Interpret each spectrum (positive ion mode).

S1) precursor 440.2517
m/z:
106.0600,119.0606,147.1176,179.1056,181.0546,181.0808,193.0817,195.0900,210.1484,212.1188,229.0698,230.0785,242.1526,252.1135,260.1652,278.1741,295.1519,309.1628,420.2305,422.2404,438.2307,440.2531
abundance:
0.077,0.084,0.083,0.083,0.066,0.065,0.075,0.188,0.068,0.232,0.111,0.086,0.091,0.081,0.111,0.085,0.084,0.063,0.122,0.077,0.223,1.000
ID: Losses from the precursor: H2O to 422.2404. No formula scored well. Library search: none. Retention time: 3.0 min.

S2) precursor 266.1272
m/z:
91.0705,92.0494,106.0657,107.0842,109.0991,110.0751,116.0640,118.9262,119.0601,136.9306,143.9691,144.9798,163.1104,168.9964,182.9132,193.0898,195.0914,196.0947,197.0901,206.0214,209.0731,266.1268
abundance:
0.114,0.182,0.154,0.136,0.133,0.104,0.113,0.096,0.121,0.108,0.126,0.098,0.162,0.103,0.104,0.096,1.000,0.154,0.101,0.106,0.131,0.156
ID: Small ions: 106.0657 C7H8N+, 92.0494 C6H6N+. No formula scored well. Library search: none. Retention time: 2.4 min.

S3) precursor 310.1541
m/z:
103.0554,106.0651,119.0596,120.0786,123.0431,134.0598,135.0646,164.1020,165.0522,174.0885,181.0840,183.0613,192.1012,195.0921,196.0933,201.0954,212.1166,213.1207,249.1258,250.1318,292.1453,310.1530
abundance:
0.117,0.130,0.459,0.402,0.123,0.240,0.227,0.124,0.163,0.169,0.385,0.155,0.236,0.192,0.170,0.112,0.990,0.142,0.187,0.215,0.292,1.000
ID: Losses from the precursor: C2H4O2 to 250.1318. Ion C18H20N3O2+, likely [M+H]+ of C18H19N3O2; structure open. Estimated probability 0.84. Retention time: 2.7 min.

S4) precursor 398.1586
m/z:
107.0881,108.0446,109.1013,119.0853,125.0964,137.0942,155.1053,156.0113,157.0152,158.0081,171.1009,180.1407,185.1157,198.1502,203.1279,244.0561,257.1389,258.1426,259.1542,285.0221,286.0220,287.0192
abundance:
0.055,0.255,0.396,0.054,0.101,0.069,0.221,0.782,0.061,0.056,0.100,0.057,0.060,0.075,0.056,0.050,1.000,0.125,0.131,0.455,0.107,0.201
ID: Losses from the precursor: C2H8NO4P to 257.1389. Small ions: 125.0964 C8H13O+, 119.0853 C9H11+, 109.1013 C8H13+, 108.0446 C6H6NO+. No formula scored well. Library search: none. Retention time: 2.7 min.

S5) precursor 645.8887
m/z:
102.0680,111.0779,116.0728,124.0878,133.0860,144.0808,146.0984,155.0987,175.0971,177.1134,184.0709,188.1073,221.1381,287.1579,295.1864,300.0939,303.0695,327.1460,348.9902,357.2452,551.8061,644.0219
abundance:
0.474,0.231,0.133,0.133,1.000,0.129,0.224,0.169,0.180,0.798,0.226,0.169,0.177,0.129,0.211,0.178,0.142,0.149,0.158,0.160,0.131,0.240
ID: Small ions: 144.0808 C10H10N+, 133.0860 C6H13O3+. Commonly read as 133.0860 (polyethylene glycol unit), though other structures fit. No formula scored well. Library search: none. Retention time: 2.9 min.

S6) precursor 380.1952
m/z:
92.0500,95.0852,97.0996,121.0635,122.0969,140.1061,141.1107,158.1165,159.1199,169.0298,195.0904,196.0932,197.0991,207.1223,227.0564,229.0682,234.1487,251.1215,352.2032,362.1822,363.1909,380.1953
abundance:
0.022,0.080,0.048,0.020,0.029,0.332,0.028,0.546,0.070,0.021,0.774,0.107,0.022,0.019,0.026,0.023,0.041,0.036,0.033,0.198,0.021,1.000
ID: Losses from the precursor: H2O to 362.1822. Small ions: 95.0852 C7H11+. No formula scored well. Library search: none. Retention time: 3.0 min.

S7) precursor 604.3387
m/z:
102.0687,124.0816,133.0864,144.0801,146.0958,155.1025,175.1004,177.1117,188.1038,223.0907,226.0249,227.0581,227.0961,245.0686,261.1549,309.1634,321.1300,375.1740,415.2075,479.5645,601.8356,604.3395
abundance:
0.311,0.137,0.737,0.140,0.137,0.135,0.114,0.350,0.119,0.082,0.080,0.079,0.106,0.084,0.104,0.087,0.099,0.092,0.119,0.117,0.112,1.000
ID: Small ions: 146.0958 C10H12N+, 144.0801 C10H10N+, 133.0864 C6H13O3+. Commonly read as 133.0864 (polyethylene glycol unit), though other structures fit. No formula scored well. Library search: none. Retention time: 2.9 min.

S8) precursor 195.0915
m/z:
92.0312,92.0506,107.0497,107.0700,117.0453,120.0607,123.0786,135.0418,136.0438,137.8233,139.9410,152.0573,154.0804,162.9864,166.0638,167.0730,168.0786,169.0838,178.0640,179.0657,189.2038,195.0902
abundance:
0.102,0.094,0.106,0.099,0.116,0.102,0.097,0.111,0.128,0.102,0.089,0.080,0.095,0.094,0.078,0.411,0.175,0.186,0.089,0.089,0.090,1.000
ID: Losses from the precursor: NH3 to 178.0640, C6H6 to 117.0453. Composition C13H11N2+; not identified further. Retention time: 2.5 min.

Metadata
Species: Homo sapiens
MS platform: maXis
Sample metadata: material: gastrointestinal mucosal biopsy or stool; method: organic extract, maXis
Study: Human dataset
MassIVE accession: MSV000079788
